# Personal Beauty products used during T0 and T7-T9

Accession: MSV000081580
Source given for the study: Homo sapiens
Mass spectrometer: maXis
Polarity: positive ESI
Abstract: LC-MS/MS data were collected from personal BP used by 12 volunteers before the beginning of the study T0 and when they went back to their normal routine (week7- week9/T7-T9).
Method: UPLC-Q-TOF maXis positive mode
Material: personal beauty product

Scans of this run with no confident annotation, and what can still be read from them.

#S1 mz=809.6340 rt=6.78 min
Masse 145.050, Int. 1000 [C6H9O4+]; Masse 163.060, Int. 886 [C6H11O5+]; Masse 405.320, Int. 438 [C22H45O6+]; Masse 127.039, Int. 295 [C6H7O3+];
Masse 325.114, Int. 235 [C12H21O10+]; Masse 85.028, Int. 199 [C4H5O2+]; Masse 406.324, Int. 95; Masse 146.053, Int. 71;
Masse 97.028, Int. 69 [C5H5O2+]; Masse 109.029, Int. 68 [C6H5O2+]
-> Ion C44H89O12+, likely [2M+H]+ of C22H44O6; structure open. Another ion of the same compound would help confirm this.

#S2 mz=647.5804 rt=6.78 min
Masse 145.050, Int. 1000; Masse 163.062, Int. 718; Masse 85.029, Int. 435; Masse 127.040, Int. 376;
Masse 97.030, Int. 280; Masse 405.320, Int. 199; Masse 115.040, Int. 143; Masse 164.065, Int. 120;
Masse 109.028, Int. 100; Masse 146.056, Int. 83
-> Fragments with one fitting formula: 97.030 C5H5O2+, 85.029 C4H5O2+. Formula: undetermined. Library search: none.

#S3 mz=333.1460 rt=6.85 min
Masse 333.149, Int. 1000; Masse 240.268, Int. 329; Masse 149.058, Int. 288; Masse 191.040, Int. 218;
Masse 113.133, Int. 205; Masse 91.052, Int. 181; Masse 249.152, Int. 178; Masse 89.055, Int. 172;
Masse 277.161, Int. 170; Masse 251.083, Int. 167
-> Composition C20H22NaO3+; not identified further. Another ion of the same compound would help confirm this.

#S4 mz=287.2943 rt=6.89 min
Masse 97.101, Int. 1000 [C7H13+]; Masse 111.117, Int. 810 [C8H15+]; Masse 125.132, Int. 372 [C9H17+]; Masse 83.085, Int. 307 [C6H11+];
Masse 269.285, Int. 296 [C18H37O+]; Masse 85.100, Int. 197 [C6H13+]; Masse 98.113, Int. 123; Masse 157.160, Int. 115 [C10H21O+];
Masse 226.263, Int. 110; Masse 155.179, Int. 107 [C11H23+]
-> Ion formula probably C18H39O2+.
Possible structures for C18H38O2 [M+H]+ (probability): octadecane-1,12-diol, CCCCCCC(O)CCCCCCCCCCCO (20%); 1,2-octadecanediol, CCCCCCCCCCCCCCCCC(O)CO (6%); octadecane-1,4-diol, CCCCCCCCCCCCCCC(O)CCCO (4%); octadecane-1,3-diol, CCCCCCCCCCCCCCCC(O)CCO (3%); not listed (67%)

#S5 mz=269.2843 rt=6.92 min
Masse 97.101, Int. 1000 [C7H13+]; Masse 111.117, Int. 850 [C8H15+]; Masse 83.086, Int. 632 [C6H11+]; Masse 125.132, Int. 357 [C9H17+];
Masse 85.102, Int. 252 [C6H13+]; Masse 139.149, Int. 241 [C10H19+]; Masse 167.180, Int. 203 [C12H23+]; Masse 155.179, Int. 161 [C11H23+];
Masse 251.281, Int. 142; Masse 99.118, Int. 140 [C7H15+]
-> Ion C18H37O+, likely [M+H]+ of C18H36O; structure open.

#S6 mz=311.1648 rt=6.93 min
Masse 311.165, Int. 1000 [precursor]; Masse 161.097, Int. 754 [C11H13O+]; Masse 135.045, Int. 671 [C8H7O2+]; Masse 177.051, Int. 198;
Masse 162.106, Int. 166; Masse 309.282, Int. 148; Masse 161.129, Int. 128; Masse 126.030, Int. 122;
Masse 85.101, Int. 109 [C6H13+]; Masse 136.046, Int. 105
-> Tentatively Avobenzone, COc1ccc(C(=O)CC(=O)c2ccc(C(C)(C)C)cc2)cc1 (C20H22O3, [M+H]+).
Possible structures for C20H22O3 [M+H]+ (probability): Avobenzone, COc1ccc(C(=O)CC(=O)c2ccc(C(C)(C)C)cc2)cc1 (59%); not listed (41%)

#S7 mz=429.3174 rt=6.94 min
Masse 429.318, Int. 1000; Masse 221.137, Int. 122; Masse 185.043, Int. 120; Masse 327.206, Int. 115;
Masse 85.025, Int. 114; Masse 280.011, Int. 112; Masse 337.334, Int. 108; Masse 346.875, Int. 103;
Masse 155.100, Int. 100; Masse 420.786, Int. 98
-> Ion formula probably C22H46NaO6+. Another ion of the same compound would help confirm this.

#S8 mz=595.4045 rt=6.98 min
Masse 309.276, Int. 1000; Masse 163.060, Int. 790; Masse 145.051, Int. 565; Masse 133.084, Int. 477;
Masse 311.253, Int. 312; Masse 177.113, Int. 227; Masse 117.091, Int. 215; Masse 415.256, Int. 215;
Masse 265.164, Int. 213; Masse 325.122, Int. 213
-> Formula: undetermined. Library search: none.

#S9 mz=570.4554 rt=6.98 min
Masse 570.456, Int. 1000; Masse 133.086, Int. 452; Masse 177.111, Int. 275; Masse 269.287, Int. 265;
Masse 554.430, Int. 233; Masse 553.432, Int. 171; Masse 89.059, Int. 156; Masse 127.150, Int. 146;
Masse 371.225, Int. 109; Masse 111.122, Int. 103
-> Fragments with one fitting formula: 89.059 C4H9O2+. Formula: undetermined. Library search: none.

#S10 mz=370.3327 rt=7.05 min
Masse 106.086, Int. 1000 [C4H12NO2+]; Masse 370.333, Int. 938 [precursor]; Masse 88.076, Int. 196 [C4H10NO+]; Masse 309.279, Int. 148 [C20H37O2+];
Masse 310.283, Int. 73; Masse 107.089, Int. 71; Masse 352.320, Int. 67 [C22H42NO2+]; Masse 120.853, Int. 46;
Masse 106.035, Int. 44; Masse 106.062, Int. 42
-> Likely the lipid FA 18:1 amide of diethanolamine (C22H43NO3, [M+H]+).

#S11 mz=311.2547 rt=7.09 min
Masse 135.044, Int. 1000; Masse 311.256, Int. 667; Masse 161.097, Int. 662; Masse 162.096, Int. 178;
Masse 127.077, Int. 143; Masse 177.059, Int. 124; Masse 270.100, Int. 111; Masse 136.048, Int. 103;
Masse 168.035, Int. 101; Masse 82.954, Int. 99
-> Formula: undetermined. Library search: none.

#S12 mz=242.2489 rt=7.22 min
Masse 85.101, Int. 1000 [C6H13+]; Masse 99.117, Int. 592 [C7H15+]; Masse 127.149, Int. 444 [C9H19+]; Masse 113.133, Int. 390 [C8H17+];
Masse 141.164, Int. 211 [C10H21+]; Masse 183.212, Int. 134 [C13H27+]; Masse 125.030, Int. 122; Masse 111.095, Int. 118;
Masse 114.137, Int. 113; Masse 142.168, Int. 109
-> Ion formula probably C15H32NO+.

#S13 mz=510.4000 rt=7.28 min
Masse 255.231, Int. 1000 [C16H31O2+]; Masse 256.235, Int. 317; Masse 493.374, Int. 230 [C26H53O8+]; Masse 494.376, Int. 114;
Masse 510.403, Int. 97 [precursor]; Masse 257.248, Int. 73 [C16H33O2+]; Masse 211.206, Int. 55 [C14H27O+]; Masse 89.060, Int. 54 [C4H9O2+];
Masse 467.681, Int. 54; Masse 504.348, Int. 49
-> [M+NH4]+ of C26H52O8; a weak lead is CCCCCCCCCCCCCC(=O)OCCOCCOCCOCCOCCOCCO or something close to it. Likely class: Fatty Acyls.
Possible structures for C26H52O8 [M+NH4]+ (probability): CCCCCCCCCCCCCC(=O)OCCOCCOCCOCCOCCOCCO (53%); not listed (47%)

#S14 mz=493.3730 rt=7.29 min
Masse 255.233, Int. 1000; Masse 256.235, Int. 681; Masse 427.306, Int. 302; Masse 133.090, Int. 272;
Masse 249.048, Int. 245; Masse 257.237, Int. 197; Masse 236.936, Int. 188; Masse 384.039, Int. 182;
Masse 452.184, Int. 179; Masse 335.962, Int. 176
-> Ion formula probably C26H53O8+. Much of the strong signal is not assigned to this ion.

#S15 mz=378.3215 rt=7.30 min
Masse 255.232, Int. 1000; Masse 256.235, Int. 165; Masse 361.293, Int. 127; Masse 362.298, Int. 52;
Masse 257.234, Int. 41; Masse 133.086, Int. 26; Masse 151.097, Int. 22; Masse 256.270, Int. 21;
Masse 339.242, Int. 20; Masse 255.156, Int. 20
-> Ion C20H44NO5+, likely [M+NH4]+ of C20H40O5; structure open. Much of the strong signal is not assigned to this ion.

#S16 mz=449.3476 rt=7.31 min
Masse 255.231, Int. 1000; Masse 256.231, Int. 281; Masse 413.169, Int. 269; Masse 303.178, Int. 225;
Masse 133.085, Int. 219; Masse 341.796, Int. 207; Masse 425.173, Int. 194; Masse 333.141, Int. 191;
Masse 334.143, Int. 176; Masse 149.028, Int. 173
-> Ion formula probably C24H49O7+. Much of the strong signal is not assigned to this ion.

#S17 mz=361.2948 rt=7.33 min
Masse 255.230, Int. 1000 [C16H31O2+]; Masse 92.061, Int. 199; Masse 89.061, Int. 180; Masse 256.236, Int. 177;
Masse 268.293, Int. 158; Masse 111.118, Int. 155 [C8H15+]; Masse 107.970, Int. 143; Masse 255.269, Int. 138 [C17H35O+];
Masse 192.908, Int. 131; Masse 339.184, Int. 129
-> [M+H]+ of C20H40O5; probably 2-[2-(2-hydroxyethoxy)ethoxy]ethyl tetradecanoate, CCCCCCCCCCCCCC(=O)OCCOCCOCCO or a near isomer.
Possible structures for C20H40O5 [M+H]+ (probability): 2-[2-(2-hydroxyethoxy)ethoxy]ethyl tetradecanoate, CCCCCCCCCCCCCC(=O)OCCOCCOCCO (72%); not listed (28%)

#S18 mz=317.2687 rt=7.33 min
Masse 255.233, Int. 1000 [C16H31O2+]; Masse 89.058, Int. 149; Masse 257.234, Int. 127; Masse 229.215, Int. 114 [C14H29O2+];
Masse 125.030, Int. 108; Masse 211.204, Int. 98 [C14H27O+]; Masse 255.201, Int. 95; Masse 84.080, Int. 93;
Masse 212.218, Int. 83; Masse 252.938, Int. 81
-> Ion formula probably C18H37O4+.
Possible structures for C18H36O4 [M+H]+ (probability): 2-(2-hydroxyethoxy)ethyl tetradecanoate, CCCCCCCCCCCCCC(=O)OCCOCCO (38%); not listed (62%)

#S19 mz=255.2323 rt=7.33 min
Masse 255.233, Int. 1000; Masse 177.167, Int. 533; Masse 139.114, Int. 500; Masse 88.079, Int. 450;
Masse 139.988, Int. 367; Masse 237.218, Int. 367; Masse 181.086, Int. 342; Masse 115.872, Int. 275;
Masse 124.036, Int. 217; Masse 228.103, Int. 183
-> Ion formula probably C16H31O2+. Much of the strong signal is not assigned to this ion.

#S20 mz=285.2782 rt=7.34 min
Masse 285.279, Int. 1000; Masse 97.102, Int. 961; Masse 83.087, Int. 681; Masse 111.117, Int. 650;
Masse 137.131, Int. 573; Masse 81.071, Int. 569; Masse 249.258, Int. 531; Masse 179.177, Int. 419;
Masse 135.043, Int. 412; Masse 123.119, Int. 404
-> Composition C18H37O2+; not identified further. Much of the strong signal is not assigned to this ion.

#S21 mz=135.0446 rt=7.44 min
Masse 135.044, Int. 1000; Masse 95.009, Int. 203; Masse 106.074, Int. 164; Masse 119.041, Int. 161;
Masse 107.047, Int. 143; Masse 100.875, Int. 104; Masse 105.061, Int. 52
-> Ion formula probably C8H7O2+.

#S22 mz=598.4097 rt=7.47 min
Masse 179.071, Int. 1000 [C10H11O3+]; Masse 291.197, Int. 932 [C18H27O3+]; Masse 313.179, Int. 754 [C20H25O3+]; Masse 161.060, Int. 730 [C10H9O2+];
Masse 145.049, Int. 468 [C6H9O4+]; Masse 163.062, Int. 306; Masse 180.077, Int. 282; Masse 85.026, Int. 275;
Masse 455.267, Int. 268; Masse 525.221, Int. 248
-> Tentatively Octinoxate, CCCCC(CC)COC(=O)C=Cc1ccc(OC)cc1 (C18H26O3, [2M+NH4]+). Another ion of the same compound would help confirm this.

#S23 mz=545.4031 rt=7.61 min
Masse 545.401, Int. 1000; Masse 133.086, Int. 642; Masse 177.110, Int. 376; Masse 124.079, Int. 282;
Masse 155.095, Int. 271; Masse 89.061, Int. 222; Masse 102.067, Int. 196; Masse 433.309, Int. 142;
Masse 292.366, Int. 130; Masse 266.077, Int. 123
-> Composition C28H58NaO8+; not identified further. Another ion of the same compound would help confirm this.

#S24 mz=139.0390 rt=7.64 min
Masse 121.028, Int. 1000 [C7H5O2+]; Masse 139.038, Int. 782 [precursor]; Masse 122.034, Int. 101; Masse 97.076, Int. 70;
Masse 76.992, Int. 62; Masse 93.033, Int. 55 [C6H5O+]; Masse 102.141, Int. 49; Masse 109.040, Int. 31;
Masse 122.854, Int. 27
-> Ion C7H7O3+, likely [M+H]+ of C7H6O3; structure open. This scan alone may not settle the call.
Possible structures for C7H6O3 [M+H]+ (probability): Salicylic acid, O=C(O)c1ccccc1O (46%); 4-Hydroxybenzoic acid, O=C(O)c1ccc(O)cc1 (8%); not listed (46%)

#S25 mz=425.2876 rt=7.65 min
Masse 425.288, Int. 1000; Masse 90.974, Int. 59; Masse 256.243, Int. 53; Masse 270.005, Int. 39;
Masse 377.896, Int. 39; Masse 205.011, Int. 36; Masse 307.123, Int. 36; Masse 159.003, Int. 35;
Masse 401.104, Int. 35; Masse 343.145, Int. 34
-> Composition C22H42NaO6+; not identified further. Another ion of the same compound would help confirm this.

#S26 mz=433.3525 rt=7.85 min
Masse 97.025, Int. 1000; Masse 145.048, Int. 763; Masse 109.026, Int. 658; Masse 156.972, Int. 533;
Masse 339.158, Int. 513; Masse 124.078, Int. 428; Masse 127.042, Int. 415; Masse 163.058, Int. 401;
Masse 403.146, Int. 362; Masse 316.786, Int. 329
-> Composition C24H49O6+; not identified further. This scan alone may not settle the call. Much of the strong signal is not assigned to this ion.

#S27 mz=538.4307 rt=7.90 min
Masse 283.263, Int. 1000 [C18H35O2+]; Masse 521.403, Int. 189 [C28H57O8+]; Masse 538.430, Int. 173 [precursor]; Masse 284.267, Int. 169;
Masse 522.409, Int. 100; Masse 285.276, Int. 49 [C18H37O2+]; Masse 133.085, Int. 44; Masse 523.414, Int. 35;
Masse 133.886, Int. 27; Masse 283.128, Int. 25
-> [M+NH4]+ of C28H56O8; a weak lead is CCCCCCCCCCCCCCCC(=O)OCCOCCOCCOCCOCCOCCO or something close to it. Likely class: Fatty Acyls.
Possible structures for C28H56O8 [M+NH4]+ (probability): CCCCCCCCCCCCCCCC(=O)OCCOCCOCCOCCOCCOCCO (69%); not listed (31%)

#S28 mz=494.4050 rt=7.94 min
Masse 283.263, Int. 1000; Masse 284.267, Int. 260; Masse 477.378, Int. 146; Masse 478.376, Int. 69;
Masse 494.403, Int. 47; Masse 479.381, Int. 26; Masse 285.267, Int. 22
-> Composition C26H56NO7+; not identified further. Much of the strong signal is not assigned to this ion.

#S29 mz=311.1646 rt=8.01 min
Masse 311.166, Int. 1000 [precursor]; Masse 161.096, Int. 359 [C11H13O+]; Masse 135.044, Int. 309 [C8H7O2+]; Masse 177.060, Int. 123;
Masse 203.110, Int. 60; Masse 171.173, Int. 46; Masse 107.051, Int. 46; Masse 136.048, Int. 40;
Masse 251.221, Int. 38; Masse 162.097, Int. 37
-> Tentatively Avobenzone, COc1ccc(C(=O)CC(=O)c2ccc(C(C)(C)C)cc2)cc1 (C20H22O3, [M+H]+).
Possible structures for C20H22O3 [M+H]+ (probability): Avobenzone, COc1ccc(C(=O)CC(=O)c2ccc(C(C)(C)C)cc2)cc1 (56%); 1-(3-tert-butylphenyl)-3-(4-methoxyphenyl)propane-1,3-dione, COc1ccc(C(=O)CC(=O)c2cccc(C(C)(C)C)c2)cc1 (13%); not listed (31%)

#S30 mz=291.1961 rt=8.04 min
Masse 161.059, Int. 1000 [C10H9O2+]; Masse 179.069, Int. 632 [C10H11O3+]; Masse 180.071, Int. 260; Masse 162.070, Int. 164;
Masse 137.056, Int. 147; Masse 178.065, Int. 125; Masse 209.865, Int. 117; Masse 133.064, Int. 111 [C9H9O+];
Masse 258.888, Int. 104; Masse 250.887, Int. 102
-> Ion formula probably C18H27O3+. The call may need more than this one scan.
